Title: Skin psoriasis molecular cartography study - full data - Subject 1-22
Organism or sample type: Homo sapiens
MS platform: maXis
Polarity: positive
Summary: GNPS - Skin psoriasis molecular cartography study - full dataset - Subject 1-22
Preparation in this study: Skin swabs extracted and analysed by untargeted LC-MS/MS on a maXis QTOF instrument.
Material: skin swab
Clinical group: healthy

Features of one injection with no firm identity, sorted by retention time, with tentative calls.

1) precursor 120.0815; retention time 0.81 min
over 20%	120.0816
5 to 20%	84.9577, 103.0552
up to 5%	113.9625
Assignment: Composition C8H10N+; not identified further. This scan alone may not settle the call.

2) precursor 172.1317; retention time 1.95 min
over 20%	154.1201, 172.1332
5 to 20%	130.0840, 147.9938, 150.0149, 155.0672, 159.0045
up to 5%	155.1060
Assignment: Composition C9H18NO2+; not identified further. This scan alone may not settle the call.

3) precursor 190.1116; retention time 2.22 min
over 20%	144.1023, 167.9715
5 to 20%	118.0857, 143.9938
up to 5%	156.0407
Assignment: Not annotated.

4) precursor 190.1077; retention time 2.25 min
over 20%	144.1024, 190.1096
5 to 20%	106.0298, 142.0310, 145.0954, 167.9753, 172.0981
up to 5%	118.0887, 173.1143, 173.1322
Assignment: Mass differences fit H2O to 172.0981, CH2O2 to 144.1024. Candidate ion formulas, none certain: C8H16NO4+ (score 0.97, explains 40%). The first would be C8H15NO4 as [M+H]+. Under C8H16NO4+: peaks explained: 144.1024 C7H14NO2+, 106.0298 C6H4NO+.

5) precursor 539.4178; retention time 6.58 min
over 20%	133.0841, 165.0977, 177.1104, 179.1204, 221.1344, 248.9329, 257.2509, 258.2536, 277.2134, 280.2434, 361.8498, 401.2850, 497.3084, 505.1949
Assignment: Tentative composition C28H59O9+. This scan alone may not settle the call. Much of the strong signal is not assigned to this ion.

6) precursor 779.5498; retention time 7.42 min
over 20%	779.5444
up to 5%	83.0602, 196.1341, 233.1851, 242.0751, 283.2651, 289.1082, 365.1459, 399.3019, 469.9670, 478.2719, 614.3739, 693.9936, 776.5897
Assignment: Tentative composition C39H80NaO13+. This ion alone may not settle the call.

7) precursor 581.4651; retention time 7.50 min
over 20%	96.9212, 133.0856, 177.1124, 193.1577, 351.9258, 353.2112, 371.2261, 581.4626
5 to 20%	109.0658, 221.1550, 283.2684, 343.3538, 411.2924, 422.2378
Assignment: Tentative composition C31H65O9+. This scan alone may not settle the call.

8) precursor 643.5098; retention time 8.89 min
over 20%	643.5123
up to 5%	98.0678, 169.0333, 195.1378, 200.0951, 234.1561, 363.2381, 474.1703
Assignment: Tentative composition C35H72NaO8+. This ion alone may not settle the call.
